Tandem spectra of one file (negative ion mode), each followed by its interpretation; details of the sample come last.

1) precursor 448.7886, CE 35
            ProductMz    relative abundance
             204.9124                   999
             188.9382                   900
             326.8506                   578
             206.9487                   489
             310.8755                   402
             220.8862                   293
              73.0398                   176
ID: Likely inorganic or metal-containing ion. Confidence 0.80. Observed at 952 s.

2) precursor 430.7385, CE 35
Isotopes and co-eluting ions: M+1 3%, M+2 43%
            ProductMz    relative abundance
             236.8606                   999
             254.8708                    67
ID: Likely inorganic or metal-containing ion. Confidence 0.80. Observed at 958 s.

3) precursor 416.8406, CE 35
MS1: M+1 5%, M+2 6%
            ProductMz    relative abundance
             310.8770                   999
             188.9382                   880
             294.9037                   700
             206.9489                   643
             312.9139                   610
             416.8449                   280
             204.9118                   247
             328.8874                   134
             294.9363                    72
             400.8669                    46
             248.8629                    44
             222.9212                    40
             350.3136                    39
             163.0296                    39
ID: Likely inorganic or metal-containing ion. Confidence 0.80. Observed at 989 s.

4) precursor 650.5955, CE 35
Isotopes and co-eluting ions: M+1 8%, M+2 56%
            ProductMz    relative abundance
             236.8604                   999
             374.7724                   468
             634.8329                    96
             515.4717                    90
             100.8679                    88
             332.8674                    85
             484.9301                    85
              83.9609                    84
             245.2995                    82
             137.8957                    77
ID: Likely inorganic or metal-containing ion. Confidence 0.65. Observed at 969 s.

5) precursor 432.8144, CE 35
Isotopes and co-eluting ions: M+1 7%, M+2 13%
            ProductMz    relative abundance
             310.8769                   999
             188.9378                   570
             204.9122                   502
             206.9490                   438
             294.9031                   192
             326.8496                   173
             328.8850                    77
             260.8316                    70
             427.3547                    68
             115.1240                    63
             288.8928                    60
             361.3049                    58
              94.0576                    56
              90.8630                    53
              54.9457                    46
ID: Likely inorganic or metal-containing ion. Confidence 0.80. Observed at 985 s.

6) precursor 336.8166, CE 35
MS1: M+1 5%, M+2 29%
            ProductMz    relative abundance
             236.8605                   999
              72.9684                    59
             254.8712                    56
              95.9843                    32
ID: Likely inorganic or metal-containing ion. Confidence 0.80. Observed at 962 s.

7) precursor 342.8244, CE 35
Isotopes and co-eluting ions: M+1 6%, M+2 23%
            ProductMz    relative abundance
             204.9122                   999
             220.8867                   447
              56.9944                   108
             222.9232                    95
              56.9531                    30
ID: Likely inorganic or metal-containing ion. Confidence 0.80. Observed at 955 s.

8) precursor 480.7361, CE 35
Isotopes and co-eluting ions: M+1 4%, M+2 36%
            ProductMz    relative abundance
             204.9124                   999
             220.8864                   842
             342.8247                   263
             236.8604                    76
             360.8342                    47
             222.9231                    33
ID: Likely inorganic or metal-containing ion. Confidence 0.80. Observed at 975 s.

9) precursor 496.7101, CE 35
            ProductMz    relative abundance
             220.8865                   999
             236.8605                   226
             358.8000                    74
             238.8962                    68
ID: Likely inorganic or metal-containing ion. Confidence 0.80. Observed at 962 s.

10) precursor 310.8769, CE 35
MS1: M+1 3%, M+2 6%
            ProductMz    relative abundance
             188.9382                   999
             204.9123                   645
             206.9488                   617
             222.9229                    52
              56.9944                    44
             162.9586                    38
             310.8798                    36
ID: Likely inorganic or metal-containing ion. Confidence 0.80. Observed at 982 s.

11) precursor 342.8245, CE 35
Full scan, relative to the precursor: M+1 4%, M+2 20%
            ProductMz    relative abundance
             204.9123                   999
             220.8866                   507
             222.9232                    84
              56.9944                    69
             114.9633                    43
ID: Likely inorganic or metal-containing ion. Confidence 0.80. Observed at 979 s.

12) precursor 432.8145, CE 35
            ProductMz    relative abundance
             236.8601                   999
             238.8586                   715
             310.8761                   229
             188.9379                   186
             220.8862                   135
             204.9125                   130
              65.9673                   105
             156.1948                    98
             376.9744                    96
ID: Likely inorganic or metal-containing ion. Confidence 0.80. The spectrum may be mixed. Observed at 952 s.

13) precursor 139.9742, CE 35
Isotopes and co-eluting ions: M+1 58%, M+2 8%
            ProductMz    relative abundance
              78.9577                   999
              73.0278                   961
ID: Likely inorganic or metal-containing ion. This scan alone may not settle the call. Confidence 0.78. Observed at 978 s.

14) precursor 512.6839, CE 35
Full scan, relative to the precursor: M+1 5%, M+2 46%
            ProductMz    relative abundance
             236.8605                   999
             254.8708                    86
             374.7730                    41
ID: Likely inorganic or metal-containing ion. Confidence 0.80. Observed at 959 s.

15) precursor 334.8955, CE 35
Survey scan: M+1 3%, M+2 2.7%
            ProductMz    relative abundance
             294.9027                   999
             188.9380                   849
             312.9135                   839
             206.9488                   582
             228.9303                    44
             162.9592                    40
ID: Likely inorganic or metal-containing ion. Confidence 0.80. Observed at 992 s.

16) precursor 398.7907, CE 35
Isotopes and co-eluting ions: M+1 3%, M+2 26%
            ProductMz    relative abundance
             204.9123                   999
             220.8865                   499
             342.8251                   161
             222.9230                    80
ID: Likely inorganic or metal-containing ion. Confidence 0.80. Observed at 975 s.

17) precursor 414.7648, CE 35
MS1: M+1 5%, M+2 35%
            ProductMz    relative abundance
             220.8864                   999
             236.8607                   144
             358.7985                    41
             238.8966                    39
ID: Likely inorganic or metal-containing ion. Confidence 0.80. Observed at 966 s.

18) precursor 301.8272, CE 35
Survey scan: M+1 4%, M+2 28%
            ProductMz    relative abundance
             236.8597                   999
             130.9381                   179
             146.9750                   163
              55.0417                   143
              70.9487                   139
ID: Likely inorganic or metal-containing ion. Confidence 0.65. Observed at 959 s.

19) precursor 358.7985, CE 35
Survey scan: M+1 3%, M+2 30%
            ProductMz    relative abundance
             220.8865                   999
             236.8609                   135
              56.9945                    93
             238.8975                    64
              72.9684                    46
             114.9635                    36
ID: Likely inorganic or metal-containing ion. Confidence 0.80. Observed at 955 s.

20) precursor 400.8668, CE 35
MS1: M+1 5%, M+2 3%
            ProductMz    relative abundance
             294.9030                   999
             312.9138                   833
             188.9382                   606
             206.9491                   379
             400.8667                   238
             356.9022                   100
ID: Likely inorganic or metal-containing ion. Confidence 0.80. Observed at 992 s.

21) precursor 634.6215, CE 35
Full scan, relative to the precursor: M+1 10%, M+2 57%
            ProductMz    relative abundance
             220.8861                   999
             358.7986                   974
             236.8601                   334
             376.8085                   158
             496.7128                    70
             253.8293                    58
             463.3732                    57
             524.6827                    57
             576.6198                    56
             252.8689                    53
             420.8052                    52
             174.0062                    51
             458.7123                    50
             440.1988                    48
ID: Likely inorganic or metal-containing ion. Confidence 0.80. Observed at 968 s.

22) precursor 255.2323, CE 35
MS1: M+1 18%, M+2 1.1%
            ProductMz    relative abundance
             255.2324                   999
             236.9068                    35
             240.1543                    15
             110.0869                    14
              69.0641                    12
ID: The ion is C16H31O2-. Observed at 979 s.

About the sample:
Organism or sample type: Mus musculus
Mass spectrometer: Thermo Q Exactive Orbitrap
Study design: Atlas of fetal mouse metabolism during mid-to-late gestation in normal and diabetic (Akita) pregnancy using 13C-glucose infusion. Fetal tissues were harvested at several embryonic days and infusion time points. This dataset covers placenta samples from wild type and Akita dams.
Material: placenta
Genotype: wild type
Method: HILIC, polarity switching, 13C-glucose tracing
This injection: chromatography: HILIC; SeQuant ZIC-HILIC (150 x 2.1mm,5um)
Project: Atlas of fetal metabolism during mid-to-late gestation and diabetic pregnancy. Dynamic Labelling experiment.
